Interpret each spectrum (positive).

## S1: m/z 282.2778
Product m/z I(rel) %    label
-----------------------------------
95.0855     10          C7H11+
97.0648     4           C6H9O+
97.1011     16          C7H13+
100.0756    6           C5H10NO+
107.0854    4           C8H11+
109.1010    9           C8H13+
111.0803    6           C7H11O+
111.1168    12          C8H15+
114.0912    11          C6H12NO+
121.1010    8           C9H13+
123.1166    6           C9H15+
125.0959    5           C8H13O+
125.1324    3           C9H17+
128.1068    10          C7H14NO+
135.1167    13          C10H15+
137.1322    3           C10H17+
139.1115    5           C9H15O+
142.1224    7           C8H16NO+
149.1323    12          C11H17+
151.1478    3           C11H19+
153.1273    4           C10H17O+
156.1381    5           C9H18NO+
163.1478    8
165.1635    3           C12H21+
167.1428    3           C11H19O+
170.1537    4           C10H20NO+
177.1635    6
181.1582    2           C12H21O+
184.1692    4           C11H22NO+ (C7H14 lost)
191.1792    4
198.1851    3           C12H24NO+ (C6H12 lost)
212.2005    3           C13H26NO+ (C5H10 lost)
226.2161    3           C14H28NO+ (C4H8 lost)
247.2416    37          C18H31+ (H2O + NH3 lost)
265.2522    33          C18H33O+ (NH3 lost)
282.2788    100         precursor
Call: A weak lead: FA 18:1 amide, C18H35NO, [M+H]+. Observed at 0.0 min.

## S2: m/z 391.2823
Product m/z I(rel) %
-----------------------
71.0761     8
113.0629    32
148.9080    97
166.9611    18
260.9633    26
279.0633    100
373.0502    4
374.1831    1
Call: Tentative composition C24H39O4+. A better scan would help confirm this. Much of the strong signal is not assigned to this ion. Observed at 0.1 min.

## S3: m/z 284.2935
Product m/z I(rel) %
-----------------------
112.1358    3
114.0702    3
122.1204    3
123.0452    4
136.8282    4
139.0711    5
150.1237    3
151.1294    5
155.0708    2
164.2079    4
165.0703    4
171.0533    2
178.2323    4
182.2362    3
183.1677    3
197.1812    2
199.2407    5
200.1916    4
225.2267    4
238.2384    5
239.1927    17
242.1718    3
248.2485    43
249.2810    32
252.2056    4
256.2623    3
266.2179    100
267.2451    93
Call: Tentative composition C18H38NO+. Observed at 0.1 min.

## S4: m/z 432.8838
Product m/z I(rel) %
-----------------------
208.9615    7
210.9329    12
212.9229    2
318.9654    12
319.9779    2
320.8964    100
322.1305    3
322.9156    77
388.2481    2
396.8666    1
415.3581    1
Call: Likely inorganic or metal-containing ion. A better scan would help confirm this. Observed at 0.2 min.

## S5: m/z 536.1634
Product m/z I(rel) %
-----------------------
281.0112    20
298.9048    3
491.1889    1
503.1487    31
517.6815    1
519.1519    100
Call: Likely siloxane background ion. A better scan would help confirm this. Observed at 0.3 min.

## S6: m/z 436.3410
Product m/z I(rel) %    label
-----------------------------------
210.9255    1
212.8998    2
306.2206    1
322.9124    12
323.9046    10
324.9673    11
325.9789    1
373.1904    2
391.2846    100         C24H39O4+ (C2H7N lost)
418.1804    3
419.1009    4
Call: Tentative composition C26H46NO4+. Observed at 0.3 min.
Possible structures for C26H42O4 [M+NH4]+ (probability): Maxacalcitol, C=C1C(=CC=C2CCCC3(C)C2CCC3C(C)OCCC(C)(C)O)CC(O)CC1O 0.49 | not listed 0.51

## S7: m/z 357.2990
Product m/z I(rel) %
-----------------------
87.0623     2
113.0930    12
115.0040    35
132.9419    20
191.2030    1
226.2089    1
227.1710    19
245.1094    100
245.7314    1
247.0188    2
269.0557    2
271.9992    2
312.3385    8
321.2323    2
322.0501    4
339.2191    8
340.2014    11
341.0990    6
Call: Tentative composition C21H41O4+. A better scan would help confirm this. Much of the strong signal is not assigned to this ion. Observed at 0.4 min.

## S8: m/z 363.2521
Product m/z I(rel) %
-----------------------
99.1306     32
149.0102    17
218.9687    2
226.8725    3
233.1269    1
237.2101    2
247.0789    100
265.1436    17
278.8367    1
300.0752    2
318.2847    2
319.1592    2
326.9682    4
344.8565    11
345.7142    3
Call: Tentative composition C22H35O4+. A better scan would help confirm this. Much of the strong signal is not assigned to this ion. Observed at 0.4 min.

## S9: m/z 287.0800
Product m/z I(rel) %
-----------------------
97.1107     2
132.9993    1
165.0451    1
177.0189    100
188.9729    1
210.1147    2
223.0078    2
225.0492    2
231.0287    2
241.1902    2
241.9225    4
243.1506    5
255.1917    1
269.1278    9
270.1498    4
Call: Tentative composition C10H15N4O4S+. A better scan would help confirm this. Observed at 0.4 min.

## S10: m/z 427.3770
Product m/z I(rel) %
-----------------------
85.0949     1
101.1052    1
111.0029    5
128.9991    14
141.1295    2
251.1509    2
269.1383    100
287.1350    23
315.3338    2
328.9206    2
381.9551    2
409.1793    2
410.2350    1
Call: Ion formula C26H51O4+; adduct and structure open. A better scan would help confirm this. Much of the strong signal is not assigned to this ion. Observed at 0.4 min.

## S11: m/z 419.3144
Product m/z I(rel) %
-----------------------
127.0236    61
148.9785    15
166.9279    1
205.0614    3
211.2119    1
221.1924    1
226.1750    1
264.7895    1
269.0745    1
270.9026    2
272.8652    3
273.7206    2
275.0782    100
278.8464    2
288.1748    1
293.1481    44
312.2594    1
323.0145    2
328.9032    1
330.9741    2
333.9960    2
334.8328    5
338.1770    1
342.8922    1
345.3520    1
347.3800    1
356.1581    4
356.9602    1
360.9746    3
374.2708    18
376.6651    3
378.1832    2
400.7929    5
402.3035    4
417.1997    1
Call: Tentative composition C26H43O4+. A better scan would help confirm this. Much of the strong signal is not assigned to this ion. Observed at 0.5 min.

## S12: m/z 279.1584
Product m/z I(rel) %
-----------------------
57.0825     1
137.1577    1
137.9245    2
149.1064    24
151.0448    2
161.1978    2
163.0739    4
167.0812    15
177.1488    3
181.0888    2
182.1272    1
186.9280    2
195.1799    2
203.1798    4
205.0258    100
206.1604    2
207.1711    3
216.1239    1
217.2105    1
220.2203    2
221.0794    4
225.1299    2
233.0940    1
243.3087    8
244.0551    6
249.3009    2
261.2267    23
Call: Ion formula C16H23O4+; adduct and structure open. A better scan would help confirm this. Much of the strong signal is not assigned to this ion. Observed at 0.5 min.

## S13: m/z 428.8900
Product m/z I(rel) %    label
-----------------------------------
98.9841     100
149.0445    9
167.0551    2
208.9526    53          C3H8Cl2O4P+
225.0421    1
302.3376    1
318.9211    8
341.0168    15
359.0277    32
Call: Likely Tris(1,3-dichloro-2-propyl) phosphate, O=P(OC(CCl)CCl)(OC(CCl)CCl)OC(CCl)CCl or a close isomer (C9H15Cl6O4P, [M+H]+). Class: Organic phosphoric acids and derivatives. Observed at 0.5 min.
Possible structures for C9H15Cl6O4P [M+H]+ (probability): Tris(1,3-dichloro-2-propyl) phosphate, O=P(OC(CCl)CCl)(OC(CCl)CCl)OC(CCl)CCl 0.40 | not listed 0.60

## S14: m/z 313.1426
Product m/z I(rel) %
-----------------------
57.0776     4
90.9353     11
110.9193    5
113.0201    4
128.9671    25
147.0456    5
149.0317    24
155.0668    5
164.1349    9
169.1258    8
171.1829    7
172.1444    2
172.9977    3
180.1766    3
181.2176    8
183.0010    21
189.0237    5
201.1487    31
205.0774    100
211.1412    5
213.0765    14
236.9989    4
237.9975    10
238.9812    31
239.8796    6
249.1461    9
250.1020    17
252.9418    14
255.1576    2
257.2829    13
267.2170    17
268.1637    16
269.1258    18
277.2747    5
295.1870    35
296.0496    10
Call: Tentative composition C19H21O4+. A better scan would help confirm this. Much of the strong signal is not assigned to this ion. Observed at 0.7 min.

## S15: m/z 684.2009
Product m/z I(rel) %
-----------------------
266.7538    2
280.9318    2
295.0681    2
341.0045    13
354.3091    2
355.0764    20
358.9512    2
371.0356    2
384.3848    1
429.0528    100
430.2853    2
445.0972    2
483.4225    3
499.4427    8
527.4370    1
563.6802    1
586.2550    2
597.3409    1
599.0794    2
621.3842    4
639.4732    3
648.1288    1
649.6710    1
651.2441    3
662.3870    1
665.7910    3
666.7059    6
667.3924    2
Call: Likely siloxane background ion. A better scan would help confirm this. Observed at 0.8 min.

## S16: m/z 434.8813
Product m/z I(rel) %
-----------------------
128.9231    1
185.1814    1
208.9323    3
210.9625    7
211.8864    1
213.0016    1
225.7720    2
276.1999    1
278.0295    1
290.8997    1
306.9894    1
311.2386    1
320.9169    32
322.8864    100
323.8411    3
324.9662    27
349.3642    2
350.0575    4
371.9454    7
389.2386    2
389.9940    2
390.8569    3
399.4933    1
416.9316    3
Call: Likely inorganic or metal-containing ion. Observed at 0.8 min.

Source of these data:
Species: Mus musculus
Mass spectrometer: LTQ Orbitrap Velos
This injection: material: brain cortex; time: 1 days; strain: C57BL/6J; extract: MPLEx chloroform/methanol, lipid phase; method: LC-MS/MS lipidomics, positive mode, C18 150 mm; treatment: mock (PBS)
Dataset: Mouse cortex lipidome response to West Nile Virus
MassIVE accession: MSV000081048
